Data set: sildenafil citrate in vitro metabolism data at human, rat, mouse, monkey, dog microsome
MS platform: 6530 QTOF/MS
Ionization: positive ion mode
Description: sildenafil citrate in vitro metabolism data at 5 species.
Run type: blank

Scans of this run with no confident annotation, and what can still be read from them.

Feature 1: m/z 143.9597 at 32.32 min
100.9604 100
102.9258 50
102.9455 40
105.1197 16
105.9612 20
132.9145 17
Reads as inorganic or metal-containing ion.

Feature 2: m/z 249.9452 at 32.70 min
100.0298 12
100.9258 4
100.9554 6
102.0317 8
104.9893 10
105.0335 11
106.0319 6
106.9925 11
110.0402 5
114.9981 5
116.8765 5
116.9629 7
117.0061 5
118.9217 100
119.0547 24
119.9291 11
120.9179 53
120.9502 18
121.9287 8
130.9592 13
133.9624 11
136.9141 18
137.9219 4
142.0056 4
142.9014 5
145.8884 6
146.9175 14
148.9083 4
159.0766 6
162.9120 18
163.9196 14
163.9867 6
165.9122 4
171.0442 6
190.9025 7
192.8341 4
Reads as inorganic or metal-containing ion.

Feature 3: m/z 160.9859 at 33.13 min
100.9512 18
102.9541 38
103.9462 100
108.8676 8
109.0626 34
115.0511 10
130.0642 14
Reads as inorganic or metal-containing ion.

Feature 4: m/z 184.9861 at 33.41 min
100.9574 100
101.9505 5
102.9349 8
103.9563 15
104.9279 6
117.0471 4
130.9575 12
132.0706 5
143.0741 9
Reads as inorganic or metal-containing ion.

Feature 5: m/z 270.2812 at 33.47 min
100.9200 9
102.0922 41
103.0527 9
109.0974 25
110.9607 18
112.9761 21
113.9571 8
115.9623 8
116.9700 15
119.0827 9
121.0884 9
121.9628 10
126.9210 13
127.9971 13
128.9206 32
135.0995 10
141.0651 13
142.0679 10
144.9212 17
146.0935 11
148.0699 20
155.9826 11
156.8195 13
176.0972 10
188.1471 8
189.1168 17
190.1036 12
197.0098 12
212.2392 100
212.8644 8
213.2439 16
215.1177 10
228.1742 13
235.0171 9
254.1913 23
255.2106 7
No formula scored well. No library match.

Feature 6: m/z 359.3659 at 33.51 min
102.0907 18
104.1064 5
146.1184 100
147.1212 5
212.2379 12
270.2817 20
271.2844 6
Tentative formulas, best first: C21H47N2O2+, score 0.11. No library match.

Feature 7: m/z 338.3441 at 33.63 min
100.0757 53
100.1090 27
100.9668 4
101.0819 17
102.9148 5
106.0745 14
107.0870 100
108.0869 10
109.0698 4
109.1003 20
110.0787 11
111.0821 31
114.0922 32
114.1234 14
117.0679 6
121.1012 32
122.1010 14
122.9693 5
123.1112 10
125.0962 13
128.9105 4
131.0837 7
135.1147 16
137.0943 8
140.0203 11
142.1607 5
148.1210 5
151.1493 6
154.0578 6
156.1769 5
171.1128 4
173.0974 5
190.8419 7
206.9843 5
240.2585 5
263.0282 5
No formula scored well. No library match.

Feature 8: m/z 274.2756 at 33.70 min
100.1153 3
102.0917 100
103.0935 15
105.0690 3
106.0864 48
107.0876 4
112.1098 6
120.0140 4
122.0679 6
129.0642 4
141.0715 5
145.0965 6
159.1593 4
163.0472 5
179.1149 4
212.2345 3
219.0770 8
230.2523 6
Fragments: 106.0864 C4H12NO2+, 102.0917 C5H12NO+. The ion is C16H36NO2+.
Candidates, with the chance of each: Palmitic acid, CCCCCCCCCCCCCCCC(=O)O as [M+NH4]+ (30%); Methyl pentadecanoate, CCCCCCCCCCCCCCC(=O)OC as [M+NH4]+ (4%); Lauryldiethanolamine, CCCCCCCCCCCCN(CCO)CCO as [M+H]+ (3%); other (63%)

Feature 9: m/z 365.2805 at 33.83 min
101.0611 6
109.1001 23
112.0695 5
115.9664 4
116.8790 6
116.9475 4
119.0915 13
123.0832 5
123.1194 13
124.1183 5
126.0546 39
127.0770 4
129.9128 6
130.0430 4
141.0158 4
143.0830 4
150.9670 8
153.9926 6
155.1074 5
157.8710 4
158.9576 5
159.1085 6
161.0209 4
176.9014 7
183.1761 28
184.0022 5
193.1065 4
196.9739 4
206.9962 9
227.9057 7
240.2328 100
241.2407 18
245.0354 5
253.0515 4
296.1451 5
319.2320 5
[M+Na]+ of C19H38N2O3; probably Lauramidopropyl betaine, CCCCCCCCCCCC(=O)NCCC[N+](C)(C)CC(=O)[O-] or a near isomer. This ion alone may not settle the call.

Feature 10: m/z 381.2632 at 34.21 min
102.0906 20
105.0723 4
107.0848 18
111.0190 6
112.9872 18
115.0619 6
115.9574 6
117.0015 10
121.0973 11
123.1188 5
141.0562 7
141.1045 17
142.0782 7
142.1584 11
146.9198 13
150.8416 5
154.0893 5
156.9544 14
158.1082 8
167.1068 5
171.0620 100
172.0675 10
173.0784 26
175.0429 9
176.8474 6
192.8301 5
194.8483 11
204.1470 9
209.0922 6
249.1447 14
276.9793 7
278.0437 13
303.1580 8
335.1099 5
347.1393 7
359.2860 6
No formula scored well. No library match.

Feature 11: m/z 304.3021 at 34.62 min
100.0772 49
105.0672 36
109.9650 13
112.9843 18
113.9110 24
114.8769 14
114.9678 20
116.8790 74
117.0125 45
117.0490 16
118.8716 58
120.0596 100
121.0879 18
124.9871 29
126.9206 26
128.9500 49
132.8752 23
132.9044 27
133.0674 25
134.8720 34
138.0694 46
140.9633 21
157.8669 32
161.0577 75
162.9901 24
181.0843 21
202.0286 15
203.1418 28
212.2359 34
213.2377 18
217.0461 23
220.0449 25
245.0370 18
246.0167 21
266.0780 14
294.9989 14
Neutral losses: C3H9NO2 to 213.2377. No formula scored well. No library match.

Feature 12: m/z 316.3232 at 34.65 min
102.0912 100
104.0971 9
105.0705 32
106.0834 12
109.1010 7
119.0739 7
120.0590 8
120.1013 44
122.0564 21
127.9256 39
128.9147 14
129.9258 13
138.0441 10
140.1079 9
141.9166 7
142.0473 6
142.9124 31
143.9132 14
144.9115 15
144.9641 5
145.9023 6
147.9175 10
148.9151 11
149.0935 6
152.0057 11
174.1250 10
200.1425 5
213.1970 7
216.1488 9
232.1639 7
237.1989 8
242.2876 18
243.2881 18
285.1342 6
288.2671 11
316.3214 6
No formula scored well. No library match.

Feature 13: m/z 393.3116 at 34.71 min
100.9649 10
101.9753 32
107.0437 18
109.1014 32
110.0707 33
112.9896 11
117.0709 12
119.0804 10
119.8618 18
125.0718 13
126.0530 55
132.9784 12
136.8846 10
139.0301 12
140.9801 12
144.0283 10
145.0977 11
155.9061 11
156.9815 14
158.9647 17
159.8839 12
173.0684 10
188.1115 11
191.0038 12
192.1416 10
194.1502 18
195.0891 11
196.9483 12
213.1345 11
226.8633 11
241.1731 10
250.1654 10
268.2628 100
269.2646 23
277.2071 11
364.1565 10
No formula scored well. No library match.

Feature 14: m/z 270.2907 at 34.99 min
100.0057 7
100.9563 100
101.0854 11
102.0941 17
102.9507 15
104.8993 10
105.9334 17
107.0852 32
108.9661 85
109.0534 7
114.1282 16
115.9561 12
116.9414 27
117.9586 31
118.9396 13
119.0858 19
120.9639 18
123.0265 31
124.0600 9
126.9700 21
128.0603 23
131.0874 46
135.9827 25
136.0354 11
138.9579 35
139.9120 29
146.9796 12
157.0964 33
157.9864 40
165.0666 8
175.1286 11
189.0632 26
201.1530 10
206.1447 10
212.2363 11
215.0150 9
No formula scored well. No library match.

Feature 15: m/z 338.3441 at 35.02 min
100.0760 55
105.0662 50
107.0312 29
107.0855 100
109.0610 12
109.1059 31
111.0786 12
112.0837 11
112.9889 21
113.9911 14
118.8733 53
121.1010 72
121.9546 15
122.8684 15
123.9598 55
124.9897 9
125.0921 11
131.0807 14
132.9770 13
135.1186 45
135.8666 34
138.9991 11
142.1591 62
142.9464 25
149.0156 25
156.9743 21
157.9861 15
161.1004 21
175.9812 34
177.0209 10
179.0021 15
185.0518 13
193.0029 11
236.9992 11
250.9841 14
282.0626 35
No formula scored well. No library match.

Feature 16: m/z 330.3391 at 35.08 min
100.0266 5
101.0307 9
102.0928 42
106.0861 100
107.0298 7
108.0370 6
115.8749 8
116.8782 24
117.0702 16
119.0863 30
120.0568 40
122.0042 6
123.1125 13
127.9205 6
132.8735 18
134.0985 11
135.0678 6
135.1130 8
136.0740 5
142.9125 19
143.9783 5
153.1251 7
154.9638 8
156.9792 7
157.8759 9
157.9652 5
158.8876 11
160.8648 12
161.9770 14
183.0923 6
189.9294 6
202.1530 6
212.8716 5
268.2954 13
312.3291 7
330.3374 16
No formula scored well. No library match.
